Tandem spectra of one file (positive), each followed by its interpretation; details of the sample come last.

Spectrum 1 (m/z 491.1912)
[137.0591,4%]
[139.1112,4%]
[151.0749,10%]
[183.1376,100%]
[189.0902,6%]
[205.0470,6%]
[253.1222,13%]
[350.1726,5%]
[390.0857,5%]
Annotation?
Best ion formula, uncertain: C25H31O10+. This ion alone may not settle the call. (p = 0.86). RT = 8.4 min.
Peaks: 137.0591: C8H9O2+ | 139.1112: C9H15O+ | 151.0749: C9H11O2+ | 183.1376: C11H19O2+ | 189.0902: C12H13O2+ | 253.1222: C17H17O2+

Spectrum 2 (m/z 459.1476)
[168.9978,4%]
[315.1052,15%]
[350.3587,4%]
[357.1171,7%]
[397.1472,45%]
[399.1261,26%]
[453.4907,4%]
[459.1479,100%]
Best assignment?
Ion C18H28NaO12+, likely [M+Na]+ of C18H28O12; structure open. RT = 7.5 min

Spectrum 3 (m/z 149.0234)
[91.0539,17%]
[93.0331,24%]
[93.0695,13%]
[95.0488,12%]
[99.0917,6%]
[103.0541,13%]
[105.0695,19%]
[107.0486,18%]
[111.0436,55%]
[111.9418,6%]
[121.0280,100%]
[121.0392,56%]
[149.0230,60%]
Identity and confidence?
Best ion formula, uncertain: C8H5O3+. Possibly formed in the source. Some main peaks are unassigned, so the spectrum may be mixed. RT = 7.8 min

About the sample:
MS platform: Orbitrap Fusion
Study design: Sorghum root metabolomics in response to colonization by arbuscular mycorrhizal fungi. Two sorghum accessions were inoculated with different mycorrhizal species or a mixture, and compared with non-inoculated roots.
Run type: pooled QC
Method: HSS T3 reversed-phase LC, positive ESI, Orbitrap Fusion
Data set: Sorghum Root Metabolomics
